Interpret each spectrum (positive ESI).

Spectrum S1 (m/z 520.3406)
strong (>30%): 184.0763 [C12H10NO+] 520.3400 [C26H51NO7P+ precursor]
medium (5-30%): 104.1091 185.0791 195.0905 502.3372
weak (<5%): 86.0965 [C5H12N+] 124.0232 166.0659 [C12H8N+] 171.1728 [C11H23O+] 179.0328 [C9H7O4+] 254.9389 258.1162 287.2708 [C21H35+] 324.1582 [C13H27NO6P+] 371.0500 371.9366 376.0749 386.8115 389.1009 398.7236 406.4712 427.7518 431.2437 453.9377 459.7469 462.6927 477.2956 [C24H46O7P+ (C2H5N lost)] 485.1923 489.3492 493.1275 501.3604 503.2931 503.3251 515.0182 518.0526
Result: Tentatively the lipid LPC 18:2 (C26H50NO7P, [M+H]+). (p = 0.58). Elutes at 256 s.

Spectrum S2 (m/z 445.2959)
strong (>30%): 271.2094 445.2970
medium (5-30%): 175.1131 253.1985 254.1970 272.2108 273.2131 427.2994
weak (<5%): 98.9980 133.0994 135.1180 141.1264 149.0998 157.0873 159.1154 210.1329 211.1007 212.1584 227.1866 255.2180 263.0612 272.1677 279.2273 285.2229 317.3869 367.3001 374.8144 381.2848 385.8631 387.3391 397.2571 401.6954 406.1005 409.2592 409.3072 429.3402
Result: Composition C27H41O5+; not identified further. This scan alone may not settle the call. Elutes at 272 s.

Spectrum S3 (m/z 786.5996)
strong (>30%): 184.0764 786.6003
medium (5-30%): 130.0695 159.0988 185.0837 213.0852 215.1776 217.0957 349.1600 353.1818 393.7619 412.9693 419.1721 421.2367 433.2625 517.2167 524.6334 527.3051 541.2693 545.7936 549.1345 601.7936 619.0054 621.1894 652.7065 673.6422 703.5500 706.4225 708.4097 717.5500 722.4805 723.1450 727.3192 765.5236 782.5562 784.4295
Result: Best ion formula, uncertain: C44H85NO8P+. Elutes at 275 s.

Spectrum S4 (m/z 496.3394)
strong (>30%): 184.0757 [C12H10NO+] 496.3423 [C24H51NO7P+ precursor]
medium (5-30%): 183.0745 183.1048 196.9196 220.9050 263.2224 [C14H31O4+] 282.9471 349.1689 364.9828 365.1759 368.7707 370.8326 375.7614 394.1776 395.2154 [C18H36O7P+] 401.8173 404.7526 422.0070 435.7435 436.0058 437.2232 449.7221 476.3509 478.3336 [C24H49NO6P+ (H2O lost)] 480.3511 494.2463
Result: Best ion formula, uncertain: C24H51NO7P+. (p = 0.86). Elutes at 258 s.

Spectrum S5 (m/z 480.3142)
strong (>30%): 339.2913 [C21H39O3+] 340.2943 480.3092 [C23H47NO7P+ precursor]
medium (5-30%): 83.0856 [C6H11+] 95.0878 141.1305 142.0256 [C2H9NO4P+] 155.0137 193.1592 [C13H21O+] 194.0815 [C10H12NO3+] 201.1280 [C14H17O+] 216.0589 231.0407 [C9H12O5P+] 243.1402 [C16H19O2+] 265.2218 265.2474 267.2568 287.1400 297.1171 297.2040 [C17H29O4+] 299.1425 308.3041 309.2689 337.1888 362.1390 378.2049 [C17H33NO6P+] 399.8373 403.9444 406.8083 436.7216 436.8650 443.3803 450.0079 460.9514 462.3000 [C23H45NO6P+ (H2O lost)] 477.3055
Result: Tentatively the lipid LPE 18:1 (C23H46NO7P, [M+H]+). This scan alone may not settle the call. (p = 0.67). Elutes at 267 s.

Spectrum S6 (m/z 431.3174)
strong (>30%): 367.2981 395.2909 413.3040 431.3172
medium (5-30%): 97.0691 109.0686 120.0826 136.1208 158.1077 159.1145 163.1181 177.1307 183.0373 185.0719 190.1680 199.1499 205.1638 219.1823 223.1528 238.1985 273.2578 307.2028 309.2575 313.2148 317.2484 339.2314 355.2708 360.1771 368.2982 371.1529 377.2928 378.2902 380.8124 382.8351 395.2093 396.2981
Result: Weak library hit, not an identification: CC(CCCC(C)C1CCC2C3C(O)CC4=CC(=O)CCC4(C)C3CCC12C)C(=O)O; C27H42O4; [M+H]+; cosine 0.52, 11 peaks. Mass differences fit H2O to 413.3040, CH2O2 + H2O to 367.2981. Elutes at 264 s.

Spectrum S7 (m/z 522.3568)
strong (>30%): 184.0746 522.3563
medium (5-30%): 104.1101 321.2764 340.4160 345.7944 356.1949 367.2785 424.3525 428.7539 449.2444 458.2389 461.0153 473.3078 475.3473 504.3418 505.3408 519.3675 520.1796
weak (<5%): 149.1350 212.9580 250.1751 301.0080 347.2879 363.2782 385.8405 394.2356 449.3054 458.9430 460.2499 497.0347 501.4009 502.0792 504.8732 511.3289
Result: Composition C26H53NO7P+; not identified further. Elutes at 269 s.

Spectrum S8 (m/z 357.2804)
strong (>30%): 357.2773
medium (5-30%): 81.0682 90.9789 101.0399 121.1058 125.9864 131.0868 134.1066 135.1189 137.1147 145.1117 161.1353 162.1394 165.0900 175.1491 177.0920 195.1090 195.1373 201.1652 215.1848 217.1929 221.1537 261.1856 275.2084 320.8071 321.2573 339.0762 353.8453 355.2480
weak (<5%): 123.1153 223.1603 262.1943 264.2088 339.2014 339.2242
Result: Composition C24H37O2+; not identified further. This scan alone may not settle the call. Elutes at 246 s.

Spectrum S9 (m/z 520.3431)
strong (>30%): 184.0765 [C12H10NO+] 520.3389 [C26H51NO7P+ precursor]
medium (5-30%): 104.1071 [C5H14NO+] 117.9657 177.1121 183.1167 [C14H15+] 199.0385 334.7568 460.9630 461.2077 469.2528 481.2319 485.1241 488.2200 503.1731 510.0882
weak (<5%): 115.0569 181.9042 186.0823 222.0947 248.0230 286.8937 293.1045 361.2724 [C23H37O3+] 381.1188 383.2623 [C25H35O3+] 457.8003 463.9078 473.2583 474.1708 479.1966 481.1649 502.3067 503.3383 504.3083 [C25H47NO7P+ (CH4 lost)] 504.9173
Result: Tentatively the lipid LPC 18:2 (C26H50NO7P, [M+H]+). (p = 0.65). Elutes at 254 s.

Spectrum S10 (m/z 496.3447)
strong (>30%): 104.1086 [C5H14NO+] 184.0753 496.3401 [C24H51NO7P+ precursor]
medium (5-30%): 105.1118 162.9076 213.1153 230.9461 232.1900 [C12H26NO3+] 235.1171 295.1172 297.1167 333.1754 350.1784 381.2376 [C18H38O6P+] 392.7196 407.7485 420.4376 423.5141 427.1641 428.9232 447.7042 453.3119 475.5172 478.3261 [C24H49NO6P+ (H2O lost)] 481.3266 494.1057 494.2939 494.5686
weak (<5%): 418.8737
Result: Best ion formula, uncertain: C24H51NO7P+. (p = 0.86). Elutes at 264 s.

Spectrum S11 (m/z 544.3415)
strong (>30%): 184.0765 [C12H10NO+]
medium (5-30%): 182.9695 [C3H4O7P+] 232.0122 273.1204 355.8156 361.2718 [C23H37O3+] 365.2263 [C21H34O3P+] 368.8705 407.2660 413.0201 442.2211 457.8825 464.7045 481.1396 494.9956 498.1073 501.7635 505.2292 505.8232 520.9567 524.6988 525.1171
Result: Best ion formula, uncertain: C28H51NO7P+. (p = 0.61). Elutes at 253 s.

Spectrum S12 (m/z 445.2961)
strong (>30%): 271.2056 [C19H27O+] 445.2968 [C27H41O5+ precursor]
medium (5-30%): 107.0878 135.1177 [C10H15+] 147.1239 149.0993 157.0993 [C12H13+] 159.1177 [C12H15+] 171.1178 [C13H15+] 172.1288 174.8991 175.1102 [C12H15O+] 183.1032 [C10H15O3+] 189.0903 [C12H13O2+] 197.1320 [C15H17+] 211.1509 227.0159 253.1777 [C15H25O3+] 253.2044 254.2031 263.0815 269.1841 272.2099 273.2127 277.1081 [C15H17O5+] 286.2009 318.2825 337.0609 367.1401 395.1901 398.9919 411.2911 423.0372 442.0166
weak (<5%): 347.7382 427.2827 [C27H39O4+ (H2O lost)]
Result: Best ion formula, uncertain: C27H41O5+. (p = 0.77). Elutes at 263 s.
Structure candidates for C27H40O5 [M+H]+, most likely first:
19% CC12CCC3C(CC=C4CC(OC(=O)CCCCCCC(=O)O)CCC43C)C1CCC2=O
9% CCCCCC(=O)OC1C=C2CC(OC(C)=O)CCC2(C)C2CCC3(C)C(=O)CCC3C12
4% CC1COC2(OC3CC4C5CC(=O)C6CC(O)CCC6(C)C5CCC4(C)C3C2C)C(=O)C1
68% not listed

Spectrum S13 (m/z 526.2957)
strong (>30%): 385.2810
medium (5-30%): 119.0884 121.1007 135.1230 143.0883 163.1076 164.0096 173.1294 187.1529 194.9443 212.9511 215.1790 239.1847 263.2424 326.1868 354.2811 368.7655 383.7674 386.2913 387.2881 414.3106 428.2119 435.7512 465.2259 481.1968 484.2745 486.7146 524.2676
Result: Best ion formula, uncertain: C27H45NO7P+. Elutes at 251 s.

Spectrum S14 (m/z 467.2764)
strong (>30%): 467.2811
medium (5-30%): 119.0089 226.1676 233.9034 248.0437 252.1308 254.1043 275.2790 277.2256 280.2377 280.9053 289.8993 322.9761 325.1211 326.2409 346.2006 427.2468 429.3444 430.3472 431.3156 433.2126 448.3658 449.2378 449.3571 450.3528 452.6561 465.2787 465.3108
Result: Best ion formula, uncertain: C27H40NaO5+. This ion alone may not settle the call. Elutes at 275 s.

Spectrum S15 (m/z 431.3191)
strong (>30%): 431.3174 [C27H43O4+ precursor]
medium (5-30%): 367.3025 [C26H39O+ (CH2O2 + H2O lost)] 395.2963 [C27H39O2+ (2 H2O lost)] 396.3022 413.3075 [C27H41O3+ (H2O lost)] 414.3144
weak (<5%): 95.0852 [C7H11+] 97.0659 [C6H9O+] 98.0680 133.1125 143.0145 151.1120 [C10H15O+] 159.0811 [C11H11O+] 159.1210 161.1338 [C12H17+] 175.1156 177.1246 195.1267 213.1478 [C12H21O3+] 269.2053 297.2281 331.2438 [C25H31+] 344.1767 355.2782 368.3111 371.2667 373.1808 377.2856 [C27H37O+ (3 H2O lost)] 381.9586 404.2013 404.7485 414.1850 415.1912 415.3126 416.2038 429.2691
Result: Best ion formula, uncertain: C27H43O4+. (p = 0.88). Elutes at 265 s.

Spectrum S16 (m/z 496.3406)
strong (>30%): 184.0761 [C12H10NO+]
medium (5-30%): 143.9885 154.9424 185.0795 387.2973 395.2143 416.5089 417.7509 440.3127 [C21H47NO6P+ (C3H4O lost)] 478.7970 493.3265 496.3433 [C24H51NO7P+ precursor]
weak (<5%): 162.9040 217.0653 313.2833 364.9144 371.0300 427.0857 430.2780 433.1069 436.6577 442.7290 456.9856 494.3254
Result: Best ion formula, uncertain: C24H51NO7P+. (p = 0.70). Elutes at 258 s.

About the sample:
Organism or sample type: Homo sapiens
MS platform: maXis
Preparation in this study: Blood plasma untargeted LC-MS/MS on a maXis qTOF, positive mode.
Method: LC-MS/MS positive mode maXis
Material: blood plasma
Treatment: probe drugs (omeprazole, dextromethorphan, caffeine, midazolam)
Time: 060 min after dosing
Clinical group: after antibiotics
Data set: INN - Drug Metabolism Blood
